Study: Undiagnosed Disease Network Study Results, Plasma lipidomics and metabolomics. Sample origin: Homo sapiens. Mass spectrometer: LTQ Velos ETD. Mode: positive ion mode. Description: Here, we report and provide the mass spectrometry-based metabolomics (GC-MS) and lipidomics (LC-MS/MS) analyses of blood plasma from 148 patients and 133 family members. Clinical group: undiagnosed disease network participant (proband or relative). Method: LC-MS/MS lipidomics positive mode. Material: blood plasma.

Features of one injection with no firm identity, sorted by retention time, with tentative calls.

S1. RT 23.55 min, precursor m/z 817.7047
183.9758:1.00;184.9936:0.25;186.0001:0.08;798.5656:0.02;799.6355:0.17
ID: Ion formula probably C47H96N2O6P+. The selected precursor is its M+2 isotope peak.

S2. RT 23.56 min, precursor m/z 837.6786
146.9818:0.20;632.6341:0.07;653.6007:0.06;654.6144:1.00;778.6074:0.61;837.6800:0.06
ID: Probably SM 42:1;O2, C47H95N2O6P, as [M+Na]+. (p = 0.87).
Peak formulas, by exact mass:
  m/z 837.6800 precursor
  m/z 778.6074 C44H86NNaO6P+
  m/z 654.6144 C42H81NNaO2+
  m/z 632.6341 C42H82NO2+
  m/z 146.9818 C2H5NaO4P+

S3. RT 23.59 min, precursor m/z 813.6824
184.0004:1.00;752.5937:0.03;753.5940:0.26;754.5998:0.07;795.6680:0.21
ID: Likely formula C47H93N2O6P ([M+H]+, ion C47H94N2O6P+). A better scan would help confirm this. (p = 0.73).
Peak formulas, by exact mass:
  m/z 184.0004 C3H7NO6P+

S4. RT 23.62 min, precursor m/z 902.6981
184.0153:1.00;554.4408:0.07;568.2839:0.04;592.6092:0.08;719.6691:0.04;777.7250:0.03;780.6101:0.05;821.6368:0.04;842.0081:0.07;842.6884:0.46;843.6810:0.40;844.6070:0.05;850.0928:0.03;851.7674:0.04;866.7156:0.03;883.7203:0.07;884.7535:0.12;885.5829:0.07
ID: Probably PC O-46:7, C54H96NO7P, as [M+H]+. A better scan would help confirm this. (p = 0.75).
Peak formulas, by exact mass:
  m/z 184.0153 C7H7NO3P+

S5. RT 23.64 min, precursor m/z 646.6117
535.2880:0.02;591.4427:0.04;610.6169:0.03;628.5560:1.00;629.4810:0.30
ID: Ion formula probably C42H80NO3+. A better scan would help confirm this. Some main peaks are unassigned, so the spectrum may be mixed.

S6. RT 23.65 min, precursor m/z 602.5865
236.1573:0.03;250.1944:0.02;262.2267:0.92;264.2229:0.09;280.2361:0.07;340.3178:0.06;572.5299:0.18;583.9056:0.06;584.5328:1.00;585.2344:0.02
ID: The ion is C40H76NO2+. A better scan would help confirm this. Some main peaks are unassigned, so the spectrum may be mixed.

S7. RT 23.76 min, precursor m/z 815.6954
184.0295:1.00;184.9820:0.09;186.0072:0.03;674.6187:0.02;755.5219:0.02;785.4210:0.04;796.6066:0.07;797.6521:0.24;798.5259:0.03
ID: Ion formula probably C47H96N2O6P+. A better scan would help confirm this.

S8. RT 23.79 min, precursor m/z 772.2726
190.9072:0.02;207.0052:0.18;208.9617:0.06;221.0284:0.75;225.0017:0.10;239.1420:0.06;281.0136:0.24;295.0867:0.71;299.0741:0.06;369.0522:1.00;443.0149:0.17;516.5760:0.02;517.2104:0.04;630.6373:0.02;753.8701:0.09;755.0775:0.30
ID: Likely siloxane background ion. A better scan would help confirm this. (p = 0.93)

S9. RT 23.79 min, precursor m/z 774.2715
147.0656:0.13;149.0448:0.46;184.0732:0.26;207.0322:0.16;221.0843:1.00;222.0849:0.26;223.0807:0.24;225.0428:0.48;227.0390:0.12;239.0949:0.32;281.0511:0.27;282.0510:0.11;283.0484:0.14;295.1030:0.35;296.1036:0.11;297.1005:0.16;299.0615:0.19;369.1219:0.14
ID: Small ions: 149.0448 C5H9O5+, 147.0656 C6H11O4+.

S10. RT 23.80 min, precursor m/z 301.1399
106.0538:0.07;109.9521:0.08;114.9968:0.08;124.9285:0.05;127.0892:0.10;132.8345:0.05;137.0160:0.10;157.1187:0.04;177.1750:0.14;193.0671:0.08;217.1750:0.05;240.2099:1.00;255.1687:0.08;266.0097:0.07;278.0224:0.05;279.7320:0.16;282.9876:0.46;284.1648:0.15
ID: Ion formula probably C16H22NaO4+. Another ion of the same compound would help confirm this.

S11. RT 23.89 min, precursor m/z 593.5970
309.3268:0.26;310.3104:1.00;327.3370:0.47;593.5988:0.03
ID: [M+H]+ of C38H76N2O2; probably CCCCCCCCCCCCCCCCCC(=O)NCCNC(=O)CCCCCCCCCCCCCCCCC or a near isomer. Likely class: Fatty Acyls. (p = 0.75).
Chance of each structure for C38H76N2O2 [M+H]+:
  CCCCCCCCCCCCCCCCCC(=O)NCCNC(=O)CCCCCCCCCCCCCCCCC (75%)
  not listed (25%)
Peak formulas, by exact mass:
  m/z 593.5988 precursor
  m/z 327.3370 C20H43N2O+
  m/z 310.3104 C20H40NO+
  m/z 309.3268 C20H41N2+

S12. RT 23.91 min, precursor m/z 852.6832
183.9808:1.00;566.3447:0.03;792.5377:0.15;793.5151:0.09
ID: Ion formula probably C50H95NO7P+. A better scan would help confirm this.

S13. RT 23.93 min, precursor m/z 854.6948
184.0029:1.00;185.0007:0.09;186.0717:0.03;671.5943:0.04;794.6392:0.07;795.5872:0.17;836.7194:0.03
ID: Ion formula probably C50H97NO7P+. A better scan would help confirm this.

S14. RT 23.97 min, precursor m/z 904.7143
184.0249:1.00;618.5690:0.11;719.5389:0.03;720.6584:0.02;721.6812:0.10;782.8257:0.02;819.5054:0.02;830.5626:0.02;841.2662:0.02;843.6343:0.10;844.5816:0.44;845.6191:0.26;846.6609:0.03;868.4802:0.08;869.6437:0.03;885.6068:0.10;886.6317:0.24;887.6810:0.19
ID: Ion formula probably C54H99NO7P+. A better scan would help confirm this.

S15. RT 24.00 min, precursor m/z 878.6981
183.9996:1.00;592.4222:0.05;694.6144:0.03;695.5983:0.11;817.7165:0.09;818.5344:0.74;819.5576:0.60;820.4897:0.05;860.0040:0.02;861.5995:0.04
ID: Ion formula probably C52H97NO7P+. A better scan would help confirm this.

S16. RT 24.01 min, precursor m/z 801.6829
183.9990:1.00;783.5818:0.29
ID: Ion formula probably C46H94N2O6P+. A better scan would help confirm this.

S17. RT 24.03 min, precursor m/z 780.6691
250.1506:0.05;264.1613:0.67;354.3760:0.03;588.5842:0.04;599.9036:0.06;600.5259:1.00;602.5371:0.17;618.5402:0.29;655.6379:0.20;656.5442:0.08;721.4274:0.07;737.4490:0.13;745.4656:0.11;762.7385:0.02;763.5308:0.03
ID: Ion formula probably C47H90NO7+.

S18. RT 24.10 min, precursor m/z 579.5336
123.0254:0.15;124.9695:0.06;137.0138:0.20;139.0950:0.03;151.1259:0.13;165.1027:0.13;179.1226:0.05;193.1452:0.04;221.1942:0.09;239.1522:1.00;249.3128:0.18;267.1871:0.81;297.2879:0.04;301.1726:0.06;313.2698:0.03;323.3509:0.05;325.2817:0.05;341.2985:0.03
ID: The ion is C37H71O4+. A better scan would help confirm this. Some main peaks are unassigned, so the spectrum may be mixed.

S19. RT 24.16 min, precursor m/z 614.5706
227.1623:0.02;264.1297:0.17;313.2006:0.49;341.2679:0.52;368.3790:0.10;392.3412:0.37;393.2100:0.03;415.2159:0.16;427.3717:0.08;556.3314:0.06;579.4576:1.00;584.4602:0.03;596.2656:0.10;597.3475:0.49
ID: Ion formula probably C37H76NO5+. A better scan would help confirm this.

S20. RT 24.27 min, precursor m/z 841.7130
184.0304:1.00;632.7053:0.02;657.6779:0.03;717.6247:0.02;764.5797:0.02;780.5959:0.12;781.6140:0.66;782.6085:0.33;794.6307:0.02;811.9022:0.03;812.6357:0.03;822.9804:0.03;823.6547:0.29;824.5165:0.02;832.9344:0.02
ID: Ion formula probably C49H98N2O6P+. A better scan would help confirm this. Some main peaks are unassigned, so the spectrum may be mixed.

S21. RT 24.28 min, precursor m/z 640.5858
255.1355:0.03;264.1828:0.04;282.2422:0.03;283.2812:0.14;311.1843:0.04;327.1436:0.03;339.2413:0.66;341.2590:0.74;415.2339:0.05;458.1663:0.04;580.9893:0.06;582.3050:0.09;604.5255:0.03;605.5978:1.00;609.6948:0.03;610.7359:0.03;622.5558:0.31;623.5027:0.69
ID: Ion formula probably C39H78NO5+.

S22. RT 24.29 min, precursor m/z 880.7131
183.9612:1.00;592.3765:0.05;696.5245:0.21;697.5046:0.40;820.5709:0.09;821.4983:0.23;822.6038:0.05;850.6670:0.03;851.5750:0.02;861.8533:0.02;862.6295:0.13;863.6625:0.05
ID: The ion is C52H99NO7P+. A better scan would help confirm this. Some main peaks are unassigned, so the spectrum may be mixed.

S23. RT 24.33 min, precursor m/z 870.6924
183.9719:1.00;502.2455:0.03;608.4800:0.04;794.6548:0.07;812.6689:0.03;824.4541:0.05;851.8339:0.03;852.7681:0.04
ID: Ion formula probably C50H97NO8P+. A better scan would help confirm this.

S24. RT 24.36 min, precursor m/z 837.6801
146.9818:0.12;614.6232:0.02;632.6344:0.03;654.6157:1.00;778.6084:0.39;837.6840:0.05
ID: Probably SM 42:1;O2, C47H95N2O6P, as [M+Na]+. (p = 0.83).
Peak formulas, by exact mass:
  m/z 837.6840 precursor
  m/z 778.6084 C44H86NNaO6P+
  m/z 654.6157 C42H81NNaO2+
  m/z 146.9818 C2H5NaO4P+

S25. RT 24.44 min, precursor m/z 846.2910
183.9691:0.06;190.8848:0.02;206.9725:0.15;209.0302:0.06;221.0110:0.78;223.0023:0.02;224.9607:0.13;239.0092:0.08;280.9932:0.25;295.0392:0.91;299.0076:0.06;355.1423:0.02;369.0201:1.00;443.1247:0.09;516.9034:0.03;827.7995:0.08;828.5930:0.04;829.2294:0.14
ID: Likely siloxane background ion. A better scan would help confirm this. (p = 0.93)
